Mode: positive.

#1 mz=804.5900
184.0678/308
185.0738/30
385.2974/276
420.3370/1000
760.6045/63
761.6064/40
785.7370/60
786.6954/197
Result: Composition C47H83NO7P+; not identified further. Class: Glycerophospholipids. This scan alone may not settle the call. tR 22.8 min.
Peak formulas, by exact mass: 760.6045 = C46H83NO5P+ (CO2 lost)

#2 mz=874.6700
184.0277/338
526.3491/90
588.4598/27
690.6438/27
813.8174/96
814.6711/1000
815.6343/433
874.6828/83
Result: Tentative composition C52H93NO7P+. This scan alone may not settle the call. tR 22.9 min.

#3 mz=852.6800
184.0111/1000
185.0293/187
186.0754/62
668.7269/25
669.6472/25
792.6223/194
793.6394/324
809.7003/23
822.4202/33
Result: Tentative composition C50H95NO7P+. This scan alone may not settle the call. tR 22.9 min.

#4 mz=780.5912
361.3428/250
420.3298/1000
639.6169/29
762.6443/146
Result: Tentative composition C45H83NO7P+. tR 23.0 min.

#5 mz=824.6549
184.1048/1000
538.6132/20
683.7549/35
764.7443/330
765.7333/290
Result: Tentative composition C48H91NO7P+. This scan alone may not settle the call. Some main peaks are unassigned, so the spectrum may be mixed. tR 23.0 min.

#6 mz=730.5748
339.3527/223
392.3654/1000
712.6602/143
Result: Tentative composition C41H81NO7P+. Class: Glycerophospholipids. tR 23.1 min.

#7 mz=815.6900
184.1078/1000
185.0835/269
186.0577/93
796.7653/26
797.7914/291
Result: Tentative composition C47H94N2O6P+. What was isolated is the M+2 isotope of that ion. tR 23.1 min.

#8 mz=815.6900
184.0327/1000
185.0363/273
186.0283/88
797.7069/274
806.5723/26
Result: Tentative composition C47H94N2O6P+. What was isolated is the M+2 isotope of that ion. tR 23.3 min.

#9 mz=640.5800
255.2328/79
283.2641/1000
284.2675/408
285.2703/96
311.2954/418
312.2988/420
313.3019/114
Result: Tentative composition C39H76NO5+. tR 23.4 min.

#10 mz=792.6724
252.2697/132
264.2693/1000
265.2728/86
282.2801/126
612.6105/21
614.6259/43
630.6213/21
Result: Probably HexCer 42:2;O2, C48H91NO8, as [M+H-H2O]+. tR 23.4 min.
Peak formulas, by exact mass: 614.6259 = C42H80NO+ (C6H10O6 lost); 282.2801 = C18H36NO+; 264.2693 = C18H34N+; 252.2697 = C17H34N+

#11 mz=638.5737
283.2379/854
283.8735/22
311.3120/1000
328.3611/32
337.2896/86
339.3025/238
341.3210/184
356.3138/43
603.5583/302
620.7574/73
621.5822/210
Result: Composition C39H76NO5+; not identified further. This scan alone may not settle the call. Some main peaks are unassigned, so the spectrum may be mixed. tR 23.5 min.

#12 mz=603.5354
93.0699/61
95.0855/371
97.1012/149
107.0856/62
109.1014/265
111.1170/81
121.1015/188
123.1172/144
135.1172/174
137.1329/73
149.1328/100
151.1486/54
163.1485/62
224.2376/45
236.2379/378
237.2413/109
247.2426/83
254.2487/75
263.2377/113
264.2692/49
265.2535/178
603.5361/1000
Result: Composition C39H71O4+; not identified further. Class: Glycerolipids. tR 23.5 min.
Peak formulas, by exact mass: 603.5361 = C39H71O4+ precursor; 265.2535 = C18H33O+; 263.2377 = C18H31O+; 247.2426 = C18H31+; 163.1485 = C12H19+; 151.1486 = C11H19+; 149.1328 = C11H17+; 137.1329 = C10H17+; 135.1172 = C10H15+; 123.1172 = C9H15+; 121.1015 = C9H13+; 111.1170 = C8H15+; 109.1014 = C8H13+; 107.0856 = C8H11+; 97.1012 = C7H13+; 95.0855 = C7H11+; 93.0699 = C7H9+

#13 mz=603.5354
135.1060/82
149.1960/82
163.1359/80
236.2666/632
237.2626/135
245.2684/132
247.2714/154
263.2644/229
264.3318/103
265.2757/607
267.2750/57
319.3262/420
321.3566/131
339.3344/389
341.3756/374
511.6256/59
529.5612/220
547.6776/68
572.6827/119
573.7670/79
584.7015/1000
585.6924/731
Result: Tentative composition C39H71O4+. Some main peaks are unassigned, so the spectrum may be mixed. tR 23.5 min.

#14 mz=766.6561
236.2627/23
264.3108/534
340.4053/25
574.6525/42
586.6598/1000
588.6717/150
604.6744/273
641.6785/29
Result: Composition C46H88NO7+; not identified further. This scan alone may not settle the call. tR 23.5 min.

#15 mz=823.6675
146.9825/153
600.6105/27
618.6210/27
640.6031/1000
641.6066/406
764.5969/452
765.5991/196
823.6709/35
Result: Likely formula C46H93N2O6P ([M+Na]+, ion C46H93N2NaO6P+). tR 23.7 min.
Peak formulas, by exact mass: 823.6709 = C46H93N2NaO6P+ precursor; 764.5969 = C43H84NNaO6P+ (C3H9N lost); 146.9825 = C2H5NaO4P+

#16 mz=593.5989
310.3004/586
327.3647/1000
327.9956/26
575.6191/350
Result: Tentative composition C38H77N2O2+. This scan alone may not settle the call. tR 23.9 min.
Peak formulas, by exact mass: 327.3647 = C22H47O+
Possible structures for C38H76N2O2 [M+H]+ (probability): CCCCCCCCCCCCCCCCCC(=O)NCCNC(=O)CCCCCCCCCCCCCCCCC, p=0.21; not listed, p=0.79

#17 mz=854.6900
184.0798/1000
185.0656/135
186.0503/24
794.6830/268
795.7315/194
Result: Tentative composition C50H95NO7P+. What was isolated is the M+2 isotope of that ion. tR 23.9 min.

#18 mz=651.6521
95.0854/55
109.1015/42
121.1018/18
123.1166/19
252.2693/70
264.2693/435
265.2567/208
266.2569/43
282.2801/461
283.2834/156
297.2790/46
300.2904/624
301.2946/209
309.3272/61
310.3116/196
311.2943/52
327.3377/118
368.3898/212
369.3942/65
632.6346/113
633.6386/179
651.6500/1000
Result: Likely inorganic or metal-containing ion. This scan alone may not settle the call. tR 23.9 min.

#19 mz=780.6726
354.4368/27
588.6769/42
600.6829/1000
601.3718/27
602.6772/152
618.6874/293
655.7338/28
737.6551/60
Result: Composition C47H90NO7+; not identified further. This scan alone may not settle the call. tR 24.0 min.

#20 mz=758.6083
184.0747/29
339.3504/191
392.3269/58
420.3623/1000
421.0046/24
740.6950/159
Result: Tentative composition C43H85NO7P+. tR 24.0 min.
Peak formulas, by exact mass: 420.3623 = C23H51NO3P+

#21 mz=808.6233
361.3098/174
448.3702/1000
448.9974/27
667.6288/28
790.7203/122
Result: Composition C47H87NO7P+; not identified further. Class: Glycerophospholipids. This scan alone may not settle the call. tR 24.0 min.
Peak formulas, by exact mass: 361.3098 = C24H41O2+

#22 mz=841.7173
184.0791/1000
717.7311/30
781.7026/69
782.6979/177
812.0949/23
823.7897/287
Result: Composition C49H98N2O6P+; not identified further. This scan alone may not settle the call. Some main peaks are unassigned, so the spectrum may be mixed. tR 24.1 min.

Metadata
Sample origin: Homo sapiens
Acquired on: LTQ Velos ETD
Sample: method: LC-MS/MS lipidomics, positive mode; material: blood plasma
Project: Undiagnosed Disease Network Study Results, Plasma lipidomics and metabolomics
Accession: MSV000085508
